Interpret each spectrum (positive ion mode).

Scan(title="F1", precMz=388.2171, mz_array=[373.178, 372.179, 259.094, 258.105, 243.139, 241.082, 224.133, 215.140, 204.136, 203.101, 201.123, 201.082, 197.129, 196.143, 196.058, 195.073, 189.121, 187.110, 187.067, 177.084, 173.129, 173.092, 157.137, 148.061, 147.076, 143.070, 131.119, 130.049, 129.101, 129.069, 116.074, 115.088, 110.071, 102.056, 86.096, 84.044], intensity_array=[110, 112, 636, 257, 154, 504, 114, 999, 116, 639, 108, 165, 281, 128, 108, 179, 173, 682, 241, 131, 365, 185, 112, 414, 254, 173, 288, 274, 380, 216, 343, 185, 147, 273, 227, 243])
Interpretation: Fragments with one fitting formula: 131.119 C6H15N2O+, 86.096 C5H12N+, 84.044 C4H6NO+. It comes off at 1.3 min.

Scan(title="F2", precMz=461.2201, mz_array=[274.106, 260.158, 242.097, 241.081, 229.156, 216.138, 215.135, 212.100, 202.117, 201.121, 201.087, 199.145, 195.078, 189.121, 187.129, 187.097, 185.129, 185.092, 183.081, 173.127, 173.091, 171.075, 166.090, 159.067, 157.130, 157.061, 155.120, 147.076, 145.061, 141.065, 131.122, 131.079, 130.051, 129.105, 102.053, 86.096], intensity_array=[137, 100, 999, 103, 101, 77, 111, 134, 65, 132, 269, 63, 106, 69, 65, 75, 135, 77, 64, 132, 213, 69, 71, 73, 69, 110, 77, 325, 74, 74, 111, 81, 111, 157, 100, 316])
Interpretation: Fragments with one fitting formula: 102.053 C4H8NO2+, 86.096 C5H12N+. It comes off at 1.4 min.

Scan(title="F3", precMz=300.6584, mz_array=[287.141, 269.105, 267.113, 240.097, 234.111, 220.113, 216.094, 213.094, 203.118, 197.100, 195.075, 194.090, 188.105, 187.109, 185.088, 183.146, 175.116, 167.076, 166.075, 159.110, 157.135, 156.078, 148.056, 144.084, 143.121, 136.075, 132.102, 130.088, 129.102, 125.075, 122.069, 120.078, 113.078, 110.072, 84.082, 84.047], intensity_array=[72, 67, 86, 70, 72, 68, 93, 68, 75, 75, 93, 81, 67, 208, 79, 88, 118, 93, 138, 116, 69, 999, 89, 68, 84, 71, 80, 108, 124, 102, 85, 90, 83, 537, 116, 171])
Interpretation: No confident match or formula. It comes off at 1.4 min.

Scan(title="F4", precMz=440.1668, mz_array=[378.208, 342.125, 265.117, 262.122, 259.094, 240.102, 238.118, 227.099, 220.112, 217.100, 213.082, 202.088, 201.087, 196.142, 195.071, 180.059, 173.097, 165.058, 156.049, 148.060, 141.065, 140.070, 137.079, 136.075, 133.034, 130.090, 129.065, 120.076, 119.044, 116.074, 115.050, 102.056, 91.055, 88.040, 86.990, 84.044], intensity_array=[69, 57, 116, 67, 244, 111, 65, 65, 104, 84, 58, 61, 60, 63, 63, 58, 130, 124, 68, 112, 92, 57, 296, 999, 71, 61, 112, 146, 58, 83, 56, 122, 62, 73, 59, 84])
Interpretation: Fragments with one fitting formula: 102.056 C4H8NO2+, 88.040 C3H6NO2+, 84.044 C4H6NO+. It comes off at 1.4 min.

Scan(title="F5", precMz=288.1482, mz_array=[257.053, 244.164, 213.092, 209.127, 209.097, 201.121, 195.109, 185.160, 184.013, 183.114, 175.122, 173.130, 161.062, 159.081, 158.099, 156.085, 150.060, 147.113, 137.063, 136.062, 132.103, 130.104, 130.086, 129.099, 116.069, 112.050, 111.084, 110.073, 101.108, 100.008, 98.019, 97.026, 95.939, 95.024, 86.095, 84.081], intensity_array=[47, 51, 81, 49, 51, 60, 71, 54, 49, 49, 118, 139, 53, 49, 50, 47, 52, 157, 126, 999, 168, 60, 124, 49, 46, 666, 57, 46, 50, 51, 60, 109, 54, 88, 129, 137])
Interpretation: Fragments with one fitting formula: 101.108 C5H13N2+, 86.095 C5H12N+, 84.081 C5H10N+. It comes off at 1.9 min.

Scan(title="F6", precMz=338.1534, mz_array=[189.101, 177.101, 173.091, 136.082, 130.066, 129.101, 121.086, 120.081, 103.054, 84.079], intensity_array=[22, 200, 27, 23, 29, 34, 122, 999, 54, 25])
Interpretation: Fragments with one fitting formula: 120.081 C8H10N+, 103.054 C8H7+. Tentative formulas, best first: C16H24N3O3S+ (81% of fragment height). It comes off at 2.1 min.

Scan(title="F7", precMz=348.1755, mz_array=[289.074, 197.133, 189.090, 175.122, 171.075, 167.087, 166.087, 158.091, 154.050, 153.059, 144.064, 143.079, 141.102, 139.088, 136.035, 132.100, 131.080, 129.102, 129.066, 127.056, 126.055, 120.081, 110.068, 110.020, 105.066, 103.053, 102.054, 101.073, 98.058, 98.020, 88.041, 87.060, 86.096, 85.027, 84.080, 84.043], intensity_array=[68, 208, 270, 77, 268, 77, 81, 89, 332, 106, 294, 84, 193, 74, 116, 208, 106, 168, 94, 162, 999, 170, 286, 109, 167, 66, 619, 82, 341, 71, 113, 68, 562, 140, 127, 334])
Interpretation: Fragments with one fitting formula: 131.080 C5H11N2O2+, 120.081 C8H10N+, 102.054 C4H8NO2+, 86.096 C5H12N+, 84.080 C5H10N+. It comes off at 2.1 min.

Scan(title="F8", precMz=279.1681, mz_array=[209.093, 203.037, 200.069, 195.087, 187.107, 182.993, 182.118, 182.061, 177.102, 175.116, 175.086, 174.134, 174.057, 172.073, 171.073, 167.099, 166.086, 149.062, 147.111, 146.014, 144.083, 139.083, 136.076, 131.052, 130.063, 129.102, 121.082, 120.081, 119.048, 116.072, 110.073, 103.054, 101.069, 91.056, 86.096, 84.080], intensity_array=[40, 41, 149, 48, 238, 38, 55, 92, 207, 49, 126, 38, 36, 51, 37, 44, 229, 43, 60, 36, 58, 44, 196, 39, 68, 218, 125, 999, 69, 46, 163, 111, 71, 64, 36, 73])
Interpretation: Fragments with one fitting formula: 147.111 C6H15N2O2+, 120.081 C8H10N+, 103.054 C8H7+, 84.080 C5H10N+. Tentative formulas, best first: C15H23N2O3+ (76% of fragment height). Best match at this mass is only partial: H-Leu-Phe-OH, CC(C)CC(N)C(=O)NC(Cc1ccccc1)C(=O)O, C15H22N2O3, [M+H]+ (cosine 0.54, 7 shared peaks). It comes off at 2.1 min.

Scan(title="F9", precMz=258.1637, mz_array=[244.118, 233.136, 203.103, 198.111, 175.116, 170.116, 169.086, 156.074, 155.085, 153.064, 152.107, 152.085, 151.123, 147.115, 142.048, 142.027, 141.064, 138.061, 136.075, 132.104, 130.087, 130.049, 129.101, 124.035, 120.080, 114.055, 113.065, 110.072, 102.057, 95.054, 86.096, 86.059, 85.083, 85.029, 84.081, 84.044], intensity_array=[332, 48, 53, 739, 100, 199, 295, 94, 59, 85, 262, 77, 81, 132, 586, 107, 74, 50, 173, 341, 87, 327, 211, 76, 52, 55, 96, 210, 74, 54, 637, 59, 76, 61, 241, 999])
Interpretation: Fragments with one fitting formula: 151.123 C9H15N2+, 86.096 C5H12N+, 86.059 C4H8NO+, 84.081 C5H10N+, 84.044 C4H6NO+. It comes off at 2.4 min.

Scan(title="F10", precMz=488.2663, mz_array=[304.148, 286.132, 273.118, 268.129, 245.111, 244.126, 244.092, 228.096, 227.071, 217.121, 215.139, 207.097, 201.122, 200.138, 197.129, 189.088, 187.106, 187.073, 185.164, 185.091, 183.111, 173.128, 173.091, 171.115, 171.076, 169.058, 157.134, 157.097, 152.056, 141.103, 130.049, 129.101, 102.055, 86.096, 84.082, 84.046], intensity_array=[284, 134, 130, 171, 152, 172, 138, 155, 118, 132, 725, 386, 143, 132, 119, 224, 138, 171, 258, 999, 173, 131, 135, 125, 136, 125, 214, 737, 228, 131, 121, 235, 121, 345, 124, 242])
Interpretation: Fragments with one fitting formula: 157.134 C8H17N2O+, 141.103 C7H13N2O+, 102.055 C4H8NO2+, 86.096 C5H12N+, 84.082 C5H10N+. It comes off at 2.5 min.

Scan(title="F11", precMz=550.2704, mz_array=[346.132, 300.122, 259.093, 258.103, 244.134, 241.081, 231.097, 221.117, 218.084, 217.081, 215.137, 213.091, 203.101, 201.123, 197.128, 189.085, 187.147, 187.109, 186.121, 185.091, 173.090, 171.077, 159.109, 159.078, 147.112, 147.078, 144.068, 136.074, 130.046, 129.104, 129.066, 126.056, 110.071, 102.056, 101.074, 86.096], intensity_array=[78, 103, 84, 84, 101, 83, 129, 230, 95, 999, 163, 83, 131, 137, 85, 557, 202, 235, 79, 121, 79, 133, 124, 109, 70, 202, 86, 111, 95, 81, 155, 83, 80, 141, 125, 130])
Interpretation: Fragments with one fitting formula: 102.056 C4H8NO2+, 86.096 C5H12N+. It comes off at 2.6 min.

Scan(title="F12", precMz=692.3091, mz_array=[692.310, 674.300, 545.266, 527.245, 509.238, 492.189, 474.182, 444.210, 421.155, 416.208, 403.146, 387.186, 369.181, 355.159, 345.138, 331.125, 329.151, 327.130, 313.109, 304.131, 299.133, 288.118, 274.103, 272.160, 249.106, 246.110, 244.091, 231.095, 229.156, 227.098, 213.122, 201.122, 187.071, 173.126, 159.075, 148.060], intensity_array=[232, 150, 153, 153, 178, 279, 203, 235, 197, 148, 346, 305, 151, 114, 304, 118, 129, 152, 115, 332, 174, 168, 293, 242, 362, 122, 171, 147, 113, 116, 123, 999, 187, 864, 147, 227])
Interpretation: Losses from the precursor: H2O to 674.300. It comes off at 2.6 min.

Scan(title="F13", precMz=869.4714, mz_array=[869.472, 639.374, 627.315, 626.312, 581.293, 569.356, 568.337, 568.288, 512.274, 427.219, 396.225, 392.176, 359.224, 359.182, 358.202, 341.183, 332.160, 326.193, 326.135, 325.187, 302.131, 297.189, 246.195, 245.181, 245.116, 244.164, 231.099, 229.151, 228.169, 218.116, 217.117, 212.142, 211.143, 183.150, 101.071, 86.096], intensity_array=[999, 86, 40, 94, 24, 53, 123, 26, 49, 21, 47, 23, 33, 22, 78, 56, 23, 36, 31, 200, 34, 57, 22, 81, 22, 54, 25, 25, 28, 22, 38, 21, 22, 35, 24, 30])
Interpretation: Fragments with one fitting formula: 101.071 C4H9N2O+, 86.096 C5H12N+. It comes off at 2.7 min.

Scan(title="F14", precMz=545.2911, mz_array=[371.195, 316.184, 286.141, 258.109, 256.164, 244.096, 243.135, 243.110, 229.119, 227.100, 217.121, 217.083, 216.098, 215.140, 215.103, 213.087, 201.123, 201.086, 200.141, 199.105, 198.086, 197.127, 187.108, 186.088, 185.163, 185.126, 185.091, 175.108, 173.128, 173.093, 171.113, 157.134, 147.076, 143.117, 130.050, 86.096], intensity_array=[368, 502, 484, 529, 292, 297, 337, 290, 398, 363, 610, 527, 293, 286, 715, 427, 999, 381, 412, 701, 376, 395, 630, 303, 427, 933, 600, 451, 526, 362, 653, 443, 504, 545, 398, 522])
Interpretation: Fragments with one fitting formula: 86.096 C5H12N+. It comes off at 2.8 min.

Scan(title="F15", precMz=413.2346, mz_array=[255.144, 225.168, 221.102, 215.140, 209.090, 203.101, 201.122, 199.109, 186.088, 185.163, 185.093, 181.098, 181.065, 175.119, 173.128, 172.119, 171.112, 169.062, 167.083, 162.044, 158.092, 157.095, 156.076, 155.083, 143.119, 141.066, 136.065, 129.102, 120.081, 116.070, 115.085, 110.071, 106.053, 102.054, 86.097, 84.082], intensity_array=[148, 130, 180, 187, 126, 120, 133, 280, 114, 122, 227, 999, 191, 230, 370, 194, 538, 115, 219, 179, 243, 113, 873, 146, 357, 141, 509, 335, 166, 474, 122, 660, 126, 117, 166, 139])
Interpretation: Fragments with one fitting formula: 143.119 C7H15N2O+, 120.081 C8H10N+, 116.070 C5H10NO2+, 115.085 C5H11N2O+, 102.054 C4H8NO2+, 86.097 C5H12N+. It comes off at 2.8 min.

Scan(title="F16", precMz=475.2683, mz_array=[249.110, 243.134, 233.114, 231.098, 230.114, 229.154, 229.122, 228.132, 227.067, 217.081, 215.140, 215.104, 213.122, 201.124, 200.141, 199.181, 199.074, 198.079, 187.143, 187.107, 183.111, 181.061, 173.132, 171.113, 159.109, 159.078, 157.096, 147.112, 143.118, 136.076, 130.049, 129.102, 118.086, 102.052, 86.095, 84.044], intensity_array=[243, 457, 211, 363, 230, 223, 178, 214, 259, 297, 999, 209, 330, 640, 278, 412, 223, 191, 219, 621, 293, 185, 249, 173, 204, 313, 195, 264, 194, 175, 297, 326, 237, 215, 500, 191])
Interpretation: Fragments with one fitting formula: 173.132 C13H17+, 143.118 C7H15N2O+, 136.076 C8H10NO+, 118.086 C5H12NO2+, 86.095 C5H12N+, 84.044 C4H6NO+. It comes off at 2.8 min.

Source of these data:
Organism or sample type: Mus musculus
Acquired on: maXis
Extract: methanol-water (7:3)
Material: duodenum
Background: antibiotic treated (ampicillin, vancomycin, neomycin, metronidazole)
Health: healthy
Treatment: vehicle gavage
Method: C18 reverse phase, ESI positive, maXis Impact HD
Dataset: Antibiotic Mice All Tissue
